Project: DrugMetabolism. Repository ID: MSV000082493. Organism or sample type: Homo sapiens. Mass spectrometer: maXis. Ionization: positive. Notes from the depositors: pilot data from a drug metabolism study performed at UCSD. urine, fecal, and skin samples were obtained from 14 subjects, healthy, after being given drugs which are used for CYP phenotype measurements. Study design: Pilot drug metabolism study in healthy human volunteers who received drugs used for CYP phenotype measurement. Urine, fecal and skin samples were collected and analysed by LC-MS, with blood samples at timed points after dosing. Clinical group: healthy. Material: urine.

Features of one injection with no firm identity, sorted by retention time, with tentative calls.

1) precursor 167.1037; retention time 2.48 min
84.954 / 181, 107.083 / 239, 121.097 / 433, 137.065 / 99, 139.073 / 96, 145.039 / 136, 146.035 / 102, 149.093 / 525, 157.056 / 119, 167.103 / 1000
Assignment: Neutral losses: H2O to 149.093, C2H4 to 139.073, CH2O2 to 121.097, C2H4O2 to 107.083. No confident formula. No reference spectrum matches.

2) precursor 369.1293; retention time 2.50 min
130.062 / 205, 131.062 / 24, 176.068 / 1000 C10H10NO2+, 177.072 / 110, 186.113 / 41 C9H16NO3+, 193.084 / 28, 204.054 / 16, 218.077 / 17, 288.085 / 19, 369.128 / 33 C16H21N2O8+ precursor
Assignment: Best ion formula, uncertain: C16H21N2O8+. Confidence 0.74.
Possible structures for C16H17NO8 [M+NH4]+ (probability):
Indolylacetylglucuronide, O=C(Cc1c[nH]c2ccccc12)OC1OC(C(=O)O)C(O)C(O)C1O, p=23%
O=C(O)Cc1cn(C2OC(C(=O)O)C(O)C(O)C2O)c2ccccc12 (in silico), p=6%
something else, p=71%

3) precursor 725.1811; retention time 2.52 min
198.053 / 145, 199.020 / 94, 199.052 / 67, 216.060 / 46 C10H11NNaO3+, 279.063 / 42, 371.908 / 43, 374.085 / 1000, 375.084 / 113, 376.081 / 58, 378.134 / 48
Assignment: Best ion formula, uncertain: C32H34N2NaO16+. This scan alone may not settle the call. Confidence 0.82.

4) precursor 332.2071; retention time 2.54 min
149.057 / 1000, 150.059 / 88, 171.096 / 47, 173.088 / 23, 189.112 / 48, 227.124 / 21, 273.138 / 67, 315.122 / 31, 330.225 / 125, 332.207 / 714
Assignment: Best ion formula, uncertain: C16H30NO6+. This scan alone may not settle the call. Much of the strong signal is not assigned to this ion.

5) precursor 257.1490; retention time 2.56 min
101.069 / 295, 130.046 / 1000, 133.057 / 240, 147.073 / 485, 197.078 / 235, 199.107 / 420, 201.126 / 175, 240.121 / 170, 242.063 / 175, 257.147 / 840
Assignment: Ion C12H21N2O4+, likely [M+H]+ of C12H20N2O4; structure open. Much of the strong signal is not assigned to this ion.

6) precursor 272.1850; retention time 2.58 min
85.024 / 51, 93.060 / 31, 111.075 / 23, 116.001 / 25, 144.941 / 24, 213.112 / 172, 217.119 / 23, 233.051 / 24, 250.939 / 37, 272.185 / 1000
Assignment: Composition C14H26NO4+; not identified further. This scan alone may not settle the call.

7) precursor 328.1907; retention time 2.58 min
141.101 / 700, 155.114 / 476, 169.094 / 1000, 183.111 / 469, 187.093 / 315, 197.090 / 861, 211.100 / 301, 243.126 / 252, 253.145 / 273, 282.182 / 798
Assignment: Best ion formula, uncertain: C20H26NO3+.

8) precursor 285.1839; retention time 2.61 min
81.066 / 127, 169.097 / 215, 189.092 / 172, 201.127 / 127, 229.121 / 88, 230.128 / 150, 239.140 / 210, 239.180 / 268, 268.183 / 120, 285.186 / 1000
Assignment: Best ion formula, uncertain: C19H25O2+.
